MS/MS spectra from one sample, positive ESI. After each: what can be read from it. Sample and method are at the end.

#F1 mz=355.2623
(355.259, 42) C24H35O2+ precursor|(337.254, 19)|(309.257, 90)|(215.180, 19)|(201.163, 20) C15H21+|(199.146, 27) C15H19+|(187.149, 19)|(185.129, 24) C14H17+|(161.131, 35) C12H17+|(159.116, 24) C12H15+|(149.130, 36) C11H17+|(147.115, 32) C11H15+|(145.099, 100) C11H13+|(135.115, 21) C10H15+|(133.100, 25) C10H13+|(109.100, 19) C8H13+|(107.083, 21)|(105.068, 20) C8H9+
Annotation: Tentatively 12-Ketolithocholic acid, CC(CCC(=O)O)C1CCC2C3CCC4CC(O)CCC4(C)C3CC(=O)C12C (C24H38O4, [M+H-2H2O]+). Likely class: Steroids and steroid derivatives. Confidence 0.69. Retention 5.0 min.
Candidates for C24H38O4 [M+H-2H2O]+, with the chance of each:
12-Ketolithocholic acid, CC(CCC(=O)O)C1CCC2C3CCC4CC(O)CCC4(C)C3CC(=O)C12C (0.69)
other (0.31)

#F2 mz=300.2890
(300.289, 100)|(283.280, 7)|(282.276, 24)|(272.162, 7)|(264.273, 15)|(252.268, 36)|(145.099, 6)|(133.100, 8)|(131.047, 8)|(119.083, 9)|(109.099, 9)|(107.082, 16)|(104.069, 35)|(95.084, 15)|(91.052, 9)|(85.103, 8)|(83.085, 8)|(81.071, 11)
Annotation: Losses from the precursor: H2O to 282.276. Formula candidates: C18H38NO2+, score 0.92. If right, neutral C18H37NO2, [M+H]+. Under C18H38NO2+: main product ions: 282.276 C18H36NO+, 252.268 C17H34N+, 133.100 C10H13+, 109.099 C8H13+, 104.069 C4H10NO2+, 95.084 C7H11+, 91.052 C7H7+, 83.085 C6H11+. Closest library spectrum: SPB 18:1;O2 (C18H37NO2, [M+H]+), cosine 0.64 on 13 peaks; too weak to name it. Retention 5.2 min.

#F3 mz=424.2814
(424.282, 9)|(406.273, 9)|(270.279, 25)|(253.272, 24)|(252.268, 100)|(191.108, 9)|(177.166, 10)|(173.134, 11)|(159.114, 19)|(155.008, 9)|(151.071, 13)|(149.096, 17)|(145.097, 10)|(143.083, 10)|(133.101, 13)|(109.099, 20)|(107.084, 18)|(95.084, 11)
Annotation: The ion is C20H43NO6P+. This scan alone may not settle the call. Retention 5.3 min.

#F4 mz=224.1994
(224.199, 100) C14H26NO+ precursor|(168.137, 61) C10H18NO+|(154.123, 9)|(151.109, 9) C10H15O+|(150.127, 9) C10H16N+|(133.099, 10)|(123.114, 19)|(109.101, 9)|(109.064, 13) C7H9O+|(107.085, 11) C8H11+|(98.058, 24) C5H8NO+|(95.049, 27) C6H7O+|(84.042, 14) C4H6NO+|(83.083, 8)|(83.048, 10) C5H7O+|(81.069, 38) C6H9+|(81.033, 16) C5H5O+|(79.053, 9) C6H7+
Annotation: Likely the lipid FA 10:2 amide of isobutylamine (C14H25NO, [M+H]+). Confidence 0.74. Retention 5.4 min.

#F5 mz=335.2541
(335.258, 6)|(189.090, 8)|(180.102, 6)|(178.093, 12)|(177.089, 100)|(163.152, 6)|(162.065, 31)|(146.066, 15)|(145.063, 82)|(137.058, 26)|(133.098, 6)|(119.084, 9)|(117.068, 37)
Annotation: The ion is C19H36NaO3+. Another ion of the same compound would help confirm this. Retention 5.7 min.

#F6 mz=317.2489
(225.041, 7)|(194.152, 5)|(168.138, 5)|(147.115, 6) C11H15+|(136.046, 7)|(135.042, 100) C8H7O2+|(123.114, 5) C9H15+|(119.083, 7) C9H11+|(112.075, 12)|(109.099, 6) C8H13+|(107.084, 6) C8H11+|(105.069, 5) C8H9+|(97.100, 5) C7H13+|(95.084, 14) C7H11+|(93.068, 9)|(91.053, 5) C7H7+|(81.069, 9) C6H9+|(81.034, 5)
Annotation: Ion formula probably C21H33O2+. This scan alone may not settle the call. Confidence 0.81. Retention 5.3 min.

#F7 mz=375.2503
(375.251, 100) C23H35O4+ precursor|(357.278, 53)|(355.263, 24)|(337.251, 22)|(247.167, 16) C16H23O2+|(215.177, 17) C16H23+|(213.163, 16) C16H21+|(175.146, 18) C13H19+|(161.131, 23) C12H17+|(159.114, 19) C12H15+|(149.131, 25) C11H17+|(147.115, 31) C11H15+|(135.115, 31) C10H15+|(133.099, 27) C10H13+|(121.100, 19) C9H13+|(119.084, 18) C9H11+|(109.100, 19) C8H13+|(107.084, 20) C8H11+
Annotation: Ion formula probably C23H35O4+. Confidence 0.78. Retention 5.3 min.

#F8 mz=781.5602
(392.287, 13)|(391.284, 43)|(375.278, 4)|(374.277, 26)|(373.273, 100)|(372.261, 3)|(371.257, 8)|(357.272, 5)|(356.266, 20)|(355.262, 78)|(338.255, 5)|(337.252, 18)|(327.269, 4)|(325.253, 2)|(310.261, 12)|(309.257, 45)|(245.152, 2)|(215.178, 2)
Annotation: The ion is C48H77O8+. Retention 4.9 min.

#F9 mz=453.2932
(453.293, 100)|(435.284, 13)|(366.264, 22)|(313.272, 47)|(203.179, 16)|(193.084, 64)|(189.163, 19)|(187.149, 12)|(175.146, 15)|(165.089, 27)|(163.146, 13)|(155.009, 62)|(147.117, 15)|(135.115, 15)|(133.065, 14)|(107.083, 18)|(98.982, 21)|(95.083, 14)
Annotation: By mass alone: 163.146 C12H19+, 147.117 C11H15+. Retention 5.5 min.

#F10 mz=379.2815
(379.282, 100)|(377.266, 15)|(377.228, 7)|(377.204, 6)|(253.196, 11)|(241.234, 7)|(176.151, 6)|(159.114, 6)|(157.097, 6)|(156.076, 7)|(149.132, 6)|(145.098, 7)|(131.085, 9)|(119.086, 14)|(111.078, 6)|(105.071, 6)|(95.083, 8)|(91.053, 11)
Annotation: The ion is C23H39O4+. This scan alone may not settle the call. Retention 5.0 min.

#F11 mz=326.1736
(227.103, 7) C15H15O2+|(167.129, 10)|(165.115, 11)|(161.060, 34)|(150.091, 9) C9H12NO+|(135.118, 8)|(135.041, 14)|(133.100, 7) C10H13+|(132.052, 10)|(131.047, 100) C9H7O+|(121.099, 10) C9H13+|(109.099, 9) C8H13+|(103.052, 29) C8H7+|(98.058, 11) C5H8NO+|(95.083, 9)|(93.068, 10) C7H9+|(81.070, 7) C6H9+|(67.053, 8) C5H7+
Annotation: Tentatively O=C(C=CC=CCCC=Cc1ccc2c(c1)OCO2)N1CCCC1 (C20H23NO3, [M+H]+). Likely class: Benzodioxoles. Confidence 0.61. Retention 5.3 min.
Candidates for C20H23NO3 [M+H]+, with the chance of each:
O=C(C=CC=CCCC=Cc1ccc2c(c1)OCO2)N1CCCC1 (0.61)
other (0.39)

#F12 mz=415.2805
(415.281, 100) C24H40NaO4+ precursor|(413.266, 64)|(398.313, 13)|(397.310, 42)|(357.278, 47)|(355.260, 14) C24H35O2+|(215.177, 15) C16H23+|(213.163, 12) C16H21+|(161.132, 16) C12H17+|(159.115, 12) C12H15+|(149.131, 12) C11H17+|(147.115, 17) C11H15+|(145.099, 18) C11H13+|(135.114, 11)|(133.099, 12)|(121.099, 12) C9H13+|(119.084, 15) C9H11+|(107.083, 11)
Annotation: The ion is C24H40NaO4+. Likely class: Steroids and steroid derivatives. Confidence 1.00. Retention 5.2 min.

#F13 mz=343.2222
(343.222, 5) C20H32NaO3+ precursor|(222.183, 6)|(168.136, 3)|(163.076, 1)|(161.058, 2)|(154.121, 3)|(149.057, 2)|(145.062, 1)|(140.104, 2)|(136.046, 8)|(135.042, 100) C8H7O2+|(133.063, 2)|(131.047, 2)|(112.074, 10)|(109.100, 1)|(98.094, 1)|(86.095, 5)|(84.080, 2)
Annotation: Ion formula probably C20H32NaO3+. This scan alone may not settle the call. Confidence 0.74. Retention 5.8 min.

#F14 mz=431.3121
(413.299, 21) C22H41N2O5+|(395.295, 19)|(280.263, 47)|(273.221, 49)|(256.211, 23)|(255.208, 55) C19H27+|(253.194, 19) C19H25+|(251.235, 25) C17H31O+|(233.224, 25) C17H29+|(189.126, 36) C13H17O+|(163.070, 25) C5H11N2O4+|(161.130, 43) C12H17+|(149.094, 70) C10H13O+|(147.115, 22) C11H15+|(145.060, 100) C5H9N2O3+|(133.101, 19) C10H13+|(109.098, 30)|(106.048, 81) C3H8NO3+
Annotation: [M+H]+ of C22H42N2O6; a weak lead is N-3-hydroxy-13-methyl-hexadecanoyl glycyl-serine, CC(C)CCCCCCCCCCCC(O)CC(=O)NCC(=O)NC(CO)C(=O)O or something close to it. Likely class: Carboxylic acids and derivatives. This scan alone may not settle the call. Confidence 0.53. Retention 5.5 min.
Candidates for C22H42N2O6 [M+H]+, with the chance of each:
N-3-hydroxy-13-methyl-hexadecanoyl glycyl-serine, CC(C)CCCCCCCCCCCC(O)CC(=O)NCC(=O)NC(CO)C(=O)O (0.53)
CCCCCCCCCCCCCCC(O)CC(=O)NCC(=O)NC(CO)C(=O)O (in silico) (0.03)
other (0.44)

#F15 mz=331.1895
(286.189, 12)|(285.184, 59) C19H25O2+|(268.176, 16)|(267.172, 25) C19H23O+|(243.137, 28) C16H19O2+|(229.119, 26) C15H17O2+|(225.127, 31)|(217.120, 15) C14H17O2+|(216.107, 11)|(215.105, 100) C14H15O2+|(205.121, 14) C13H17O2+|(197.093, 20) C14H13O+|(191.104, 29) C12H15O2+|(187.075, 12) C12H11O2+|(173.059, 18) C11H9O2+|(169.100, 13) C13H13+|(165.086, 12)|(149.059, 20) C9H9O2+
Annotation: Tentatively Carnosol, CC(C)c1cc2c(c(O)c1O)C13CCCC(C)(C)C1CC2OC3=O (C20H26O4, [M+H]+). Likely class: Prenol lipids. Confidence 0.63. Retention 5.2 min.
Candidates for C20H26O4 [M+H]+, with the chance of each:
Carnosol, CC(C)c1cc2c(c(O)c1O)C13CCCC(C)(C)C1CC2OC3=O (0.63)
CC(C)c1cc2c(c(O)c1O)C1C3CCC(C)(C)C1CC2OC3=O (0.05)
CC(C)c1cc(O)c2c(c1O)C1CC3C(C)(C)CCCC23C(=O)O1 (0.04)
CC(C)C1=CC(=O)C2=C(CCC3C(C)(C)CCCC23C(=O)O)C1=O (0.03)
other (0.25)

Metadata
Organism: Homo sapiens
Acquired on: maXis
Preparation in this study: Fecal reference materials analysed by LC-QTOF (maXis) in positive polarity; blanks and pooled QC mix injected between sample batches.
Material: homogenized human fecal material
Method: positive polarity, maXis Q-TOF
Data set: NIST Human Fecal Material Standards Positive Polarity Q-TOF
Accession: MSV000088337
